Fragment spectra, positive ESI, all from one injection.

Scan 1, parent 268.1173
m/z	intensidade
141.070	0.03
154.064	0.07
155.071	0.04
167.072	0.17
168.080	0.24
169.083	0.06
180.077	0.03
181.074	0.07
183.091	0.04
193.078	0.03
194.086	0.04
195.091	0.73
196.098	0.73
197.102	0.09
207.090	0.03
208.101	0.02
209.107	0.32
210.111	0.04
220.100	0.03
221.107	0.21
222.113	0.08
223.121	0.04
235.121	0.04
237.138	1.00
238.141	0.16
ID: Probably not a sample metabolite as such: calcium adduct ion, CaC10H20N4O2+. Retention 188 s.

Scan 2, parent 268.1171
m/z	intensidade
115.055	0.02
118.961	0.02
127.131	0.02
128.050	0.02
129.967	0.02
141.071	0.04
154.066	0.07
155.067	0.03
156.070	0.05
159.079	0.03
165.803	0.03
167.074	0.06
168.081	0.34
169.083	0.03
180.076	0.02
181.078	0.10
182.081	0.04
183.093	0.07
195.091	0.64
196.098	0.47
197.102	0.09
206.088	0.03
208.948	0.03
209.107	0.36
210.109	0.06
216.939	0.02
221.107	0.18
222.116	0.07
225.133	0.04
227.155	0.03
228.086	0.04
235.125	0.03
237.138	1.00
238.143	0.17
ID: Probably not a sample metabolite as such: calcium adduct ion, CaC10H20N4O2+. Retention 189 s.

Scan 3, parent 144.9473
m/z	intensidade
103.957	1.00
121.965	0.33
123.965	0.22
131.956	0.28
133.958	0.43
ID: Reads as inorganic or metal-containing ion. Retention 456 s.

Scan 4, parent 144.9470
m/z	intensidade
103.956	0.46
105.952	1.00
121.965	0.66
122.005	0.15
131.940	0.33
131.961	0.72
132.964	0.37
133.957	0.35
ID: Reads as inorganic or metal-containing ion. Retention 492 s.

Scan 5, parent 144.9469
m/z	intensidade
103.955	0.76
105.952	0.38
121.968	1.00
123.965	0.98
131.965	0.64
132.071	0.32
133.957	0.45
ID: Reads as inorganic or metal-containing ion. Retention 493 s.

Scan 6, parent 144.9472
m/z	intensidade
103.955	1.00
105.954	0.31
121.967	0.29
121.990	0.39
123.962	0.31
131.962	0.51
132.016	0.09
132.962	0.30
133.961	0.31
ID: Reads as inorganic or metal-containing ion. Retention 494 s.

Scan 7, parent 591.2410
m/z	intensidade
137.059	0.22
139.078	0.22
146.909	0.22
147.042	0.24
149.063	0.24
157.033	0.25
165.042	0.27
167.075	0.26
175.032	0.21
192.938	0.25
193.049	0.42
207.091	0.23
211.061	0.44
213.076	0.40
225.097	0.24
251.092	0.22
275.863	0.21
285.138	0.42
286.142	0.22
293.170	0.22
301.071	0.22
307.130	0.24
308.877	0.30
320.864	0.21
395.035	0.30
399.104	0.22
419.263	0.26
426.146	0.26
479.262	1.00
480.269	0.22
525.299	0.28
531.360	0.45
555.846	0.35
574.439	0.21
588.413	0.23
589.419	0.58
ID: Tentative composition C28H40NaO12+. A better scan would help confirm this. Retention 501 s.

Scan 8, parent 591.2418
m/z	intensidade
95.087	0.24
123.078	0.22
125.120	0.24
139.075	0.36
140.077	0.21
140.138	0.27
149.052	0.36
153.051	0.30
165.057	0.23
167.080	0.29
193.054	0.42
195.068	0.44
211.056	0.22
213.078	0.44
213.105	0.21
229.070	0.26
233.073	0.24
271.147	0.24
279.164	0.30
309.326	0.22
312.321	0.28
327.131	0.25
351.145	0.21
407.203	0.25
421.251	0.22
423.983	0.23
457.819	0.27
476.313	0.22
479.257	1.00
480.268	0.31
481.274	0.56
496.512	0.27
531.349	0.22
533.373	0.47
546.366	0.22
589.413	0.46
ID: Tentative composition C28H40NaO12+. A better scan would help confirm this. Retention 503 s.

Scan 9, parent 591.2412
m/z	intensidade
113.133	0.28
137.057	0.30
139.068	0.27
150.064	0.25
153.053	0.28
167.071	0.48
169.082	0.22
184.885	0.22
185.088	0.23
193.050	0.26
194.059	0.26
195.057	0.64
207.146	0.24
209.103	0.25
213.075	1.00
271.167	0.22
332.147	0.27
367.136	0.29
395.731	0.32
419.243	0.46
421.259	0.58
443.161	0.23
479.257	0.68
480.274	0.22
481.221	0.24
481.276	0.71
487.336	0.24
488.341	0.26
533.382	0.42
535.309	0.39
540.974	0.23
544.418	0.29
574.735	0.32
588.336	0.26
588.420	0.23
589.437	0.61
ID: Peaks explained: 167.071 C9H11O3+, 137.057 C6H10NaO2+. Tentative composition C28H40NaO12+. Retention 504 s.

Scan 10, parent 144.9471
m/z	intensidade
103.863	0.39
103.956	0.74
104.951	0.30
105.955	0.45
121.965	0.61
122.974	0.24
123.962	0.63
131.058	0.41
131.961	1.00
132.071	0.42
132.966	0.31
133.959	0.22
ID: Reads as inorganic or metal-containing ion. Retention 510 s.

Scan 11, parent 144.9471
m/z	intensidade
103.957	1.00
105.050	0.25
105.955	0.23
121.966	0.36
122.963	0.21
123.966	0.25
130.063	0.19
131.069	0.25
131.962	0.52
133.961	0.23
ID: Reads as inorganic or metal-containing ion. Retention 511 s.

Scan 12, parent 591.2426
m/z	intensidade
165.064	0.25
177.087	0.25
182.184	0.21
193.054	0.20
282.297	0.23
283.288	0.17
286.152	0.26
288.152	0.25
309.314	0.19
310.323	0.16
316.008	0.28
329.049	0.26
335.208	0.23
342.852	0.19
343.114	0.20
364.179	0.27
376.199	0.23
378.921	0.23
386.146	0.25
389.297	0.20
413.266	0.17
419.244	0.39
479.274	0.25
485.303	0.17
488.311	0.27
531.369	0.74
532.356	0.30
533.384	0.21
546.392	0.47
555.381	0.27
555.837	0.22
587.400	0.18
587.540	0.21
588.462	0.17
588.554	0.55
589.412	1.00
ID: Tentative composition C28H40NaO12+. A better scan would help confirm this. Much of the strong signal is not assigned to this ion. Retention 512 s.

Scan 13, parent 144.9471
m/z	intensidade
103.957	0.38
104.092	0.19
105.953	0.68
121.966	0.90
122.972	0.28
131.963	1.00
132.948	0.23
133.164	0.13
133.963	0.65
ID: Reads as inorganic or metal-containing ion. Retention 512 s.

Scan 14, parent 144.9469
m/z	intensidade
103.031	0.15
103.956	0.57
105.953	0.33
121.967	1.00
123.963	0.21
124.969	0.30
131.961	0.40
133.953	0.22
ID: Reads as inorganic or metal-containing ion. Retention 531 s.

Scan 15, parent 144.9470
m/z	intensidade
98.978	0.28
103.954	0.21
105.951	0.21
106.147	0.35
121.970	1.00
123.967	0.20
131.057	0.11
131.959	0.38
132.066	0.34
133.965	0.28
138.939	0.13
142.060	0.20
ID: Reads as inorganic or metal-containing ion. Retention 546 s.

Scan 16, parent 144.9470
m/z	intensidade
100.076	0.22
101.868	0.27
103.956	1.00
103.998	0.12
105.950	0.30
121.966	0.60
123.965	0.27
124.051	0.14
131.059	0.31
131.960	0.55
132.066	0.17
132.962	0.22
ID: Reads as inorganic or metal-containing ion. Retention 547 s.

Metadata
Acquired on: maXis
Study design: A library of natural product phytochemical standards was analysed by LC-MS/MS to build spectral library entries. Each well holds a pooled mixture of compounds from one library plate row, with no biological comparison.
Extract: methanol
Method: Bruker maXis qTOF, C18, positive ESI, data-dependent MS/MS
Material: BREVICARINE
Run type: standard
Data set: Pretwick Phytochemical Library (NIH)
